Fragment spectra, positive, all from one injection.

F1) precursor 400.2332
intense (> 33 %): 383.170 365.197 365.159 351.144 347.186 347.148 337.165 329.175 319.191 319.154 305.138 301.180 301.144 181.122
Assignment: Ion C20H34NO7+, likely [M+NH4]+ of C20H30O7; structure open. Confidence 0.89. RT = 6.1 min.
Fragment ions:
  181.122 C11H17O2+
  301.144 C18H21O4+
  301.180 C19H25O3+
  305.138 C17H21O5+
  319.154 C18H23O5+
  319.191 C19H27O4+
  329.175 C20H25O4+
  337.165 C18H25O6+
  347.186 C20H27O5+
  365.197 C20H29O6+

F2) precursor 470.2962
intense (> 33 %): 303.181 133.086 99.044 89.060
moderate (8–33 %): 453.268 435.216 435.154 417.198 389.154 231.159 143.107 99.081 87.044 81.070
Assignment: Ion C21H44NO10+, likely [M+NH4]+ of C21H40O10; structure open. Confidence 0.89. RT = 6.2 min.
Fragment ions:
  81.070 C6H9+
  87.044 C4H7O2+
  89.060 C4H9O2+
  99.044 C5H7O2+
  99.081 C6H11O+
  133.086 C6H13O3+
  143.107 C8H15O2+
  231.159 C12H23O4+

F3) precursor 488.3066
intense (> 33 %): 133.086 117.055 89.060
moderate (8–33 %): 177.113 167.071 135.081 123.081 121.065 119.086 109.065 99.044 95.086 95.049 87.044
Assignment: Best ion formula, uncertain: C21H46NO11+. This spectrum alone may not be enough to confirm it. Confidence 0.54. RT = 6.4 min.
Fragment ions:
  87.044 C4H7O2+
  89.060 C4H9O2+
  95.049 C6H7O+
  95.086 C7H11+
  99.044 C5H7O2+
  109.065 C7H9O+
  117.055 C5H9O3+
  119.086 C9H11+
  121.065 C8H9O+
  123.081 C8H11O+
  133.086 C6H13O3+
  135.081 C9H11O+
  167.071 C9H11O3+
  177.113 C8H17O4+

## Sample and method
Source given for the study: Ocean Environmental Samples
Mass spectrometer: Q Exactive
Run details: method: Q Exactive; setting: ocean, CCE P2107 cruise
Dataset: 220420 CCEP2107JA EnvMetabOrbi
